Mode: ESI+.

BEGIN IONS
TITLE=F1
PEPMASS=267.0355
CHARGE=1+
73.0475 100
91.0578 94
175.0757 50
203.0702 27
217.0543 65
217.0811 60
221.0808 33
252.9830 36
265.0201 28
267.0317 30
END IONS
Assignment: Probably not a sample metabolite as such: iron adduct ion, FeC8H19O4S+. This scan alone may not settle the call. Retention 954 s.

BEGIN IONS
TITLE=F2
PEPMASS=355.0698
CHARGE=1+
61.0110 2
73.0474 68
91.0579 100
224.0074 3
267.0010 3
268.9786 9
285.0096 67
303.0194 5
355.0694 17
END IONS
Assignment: Likely siloxane background ion. Retention 955 s.

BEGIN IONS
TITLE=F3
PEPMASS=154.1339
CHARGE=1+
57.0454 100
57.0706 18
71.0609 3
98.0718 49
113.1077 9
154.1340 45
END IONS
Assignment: C8H16N3+; most likely C8H15N3 as [M+H]+. No structure assigned. Retention 958 s.
Peak formulas, by exact mass: m/z 154.1340 precursor; m/z 113.1077 C6H13N2+; m/z 98.0718 C4H8N3+; m/z 57.0706 C4H9+; m/z 57.0454 C2H5N2+

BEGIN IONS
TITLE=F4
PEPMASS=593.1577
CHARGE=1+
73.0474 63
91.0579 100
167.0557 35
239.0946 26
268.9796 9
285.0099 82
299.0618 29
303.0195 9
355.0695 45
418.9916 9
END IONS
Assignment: Likely siloxane background ion. Retention 958 s.

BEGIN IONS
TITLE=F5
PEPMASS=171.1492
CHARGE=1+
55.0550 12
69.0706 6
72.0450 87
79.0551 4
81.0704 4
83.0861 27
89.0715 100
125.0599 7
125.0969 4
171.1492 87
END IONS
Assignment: C9H19N2O+; most likely C9H18N2O as [M+H]+. No structure assigned. Retention 959 s.
Peak formulas, by exact mass: m/z 171.1492 precursor; m/z 89.0715 C3H9N2O+; m/z 83.0861 C6H11+; m/z 72.0450 C3H6NO+; m/z 69.0706 C5H9+; m/z 55.0550 C4H7+
Ranked candidates for C9H18N2O [M+H]+: 3-Cyclohexyl-1,1-dimethylurea, CN(C)C(=O)NC1CCCCC1: 0.19; not listed: 0.81

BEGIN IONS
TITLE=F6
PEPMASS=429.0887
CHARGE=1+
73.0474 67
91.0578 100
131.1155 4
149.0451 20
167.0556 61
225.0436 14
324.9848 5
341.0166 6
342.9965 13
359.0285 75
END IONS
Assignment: Likely siloxane background ion. Retention 957 s.

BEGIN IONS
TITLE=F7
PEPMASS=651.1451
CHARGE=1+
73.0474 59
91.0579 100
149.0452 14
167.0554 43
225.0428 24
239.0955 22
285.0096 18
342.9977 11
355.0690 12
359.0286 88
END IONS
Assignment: Likely siloxane background ion. Retention 957 s.

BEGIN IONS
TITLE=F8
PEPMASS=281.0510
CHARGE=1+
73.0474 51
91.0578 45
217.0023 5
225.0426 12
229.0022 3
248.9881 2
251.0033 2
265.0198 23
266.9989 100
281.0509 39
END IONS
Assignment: Likely siloxane background ion. Retention 958 s.

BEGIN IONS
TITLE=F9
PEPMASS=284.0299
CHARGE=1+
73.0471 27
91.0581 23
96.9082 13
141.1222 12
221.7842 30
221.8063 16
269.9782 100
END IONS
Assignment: Likely inorganic or metal-containing ion. This scan alone may not settle the call. Retention 955 s.

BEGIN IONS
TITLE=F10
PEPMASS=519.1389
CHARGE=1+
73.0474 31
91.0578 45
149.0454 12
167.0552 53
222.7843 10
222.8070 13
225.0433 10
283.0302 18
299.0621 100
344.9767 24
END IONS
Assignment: Likely siloxane background ion. Retention 958 s.

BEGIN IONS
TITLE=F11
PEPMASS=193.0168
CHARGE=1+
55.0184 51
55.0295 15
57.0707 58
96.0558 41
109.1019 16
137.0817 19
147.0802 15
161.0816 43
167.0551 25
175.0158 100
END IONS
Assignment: Probably not a sample metabolite as such: magnesium adduct ion, MgC8H9O2S+. This scan alone may not settle the call. Retention 957 s.

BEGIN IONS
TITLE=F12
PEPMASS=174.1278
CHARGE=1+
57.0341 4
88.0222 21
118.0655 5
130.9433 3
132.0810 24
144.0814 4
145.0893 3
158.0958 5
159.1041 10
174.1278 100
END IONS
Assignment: The ion is C12H16N+. This scan alone may not settle the call. Retention 957 s.
Peak formulas, by exact mass: m/z 174.1278 precursor; m/z 159.1041 C11H13N+•; m/z 145.0893 C10H11N+•; m/z 144.0814 C10H10N+; m/z 132.0810 C9H10N+; m/z 118.0655 C8H8N+
Ranked candidates for C12H15N [M+H]+: 2,2,4-Trimethyl-1,2-dihydroquinoline, CC1=CC(C)(C)Nc2ccccc21: 0.34; not listed: 0.66

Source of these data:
Instrument: Q Exactive
Sample metadata: method: LC-MS/MS positive mode, Q Exactive; run type: pooled QC
Data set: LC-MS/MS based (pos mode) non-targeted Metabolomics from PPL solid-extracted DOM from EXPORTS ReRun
Tags: dom, EXPORTS, Marine Metabolomics
Repository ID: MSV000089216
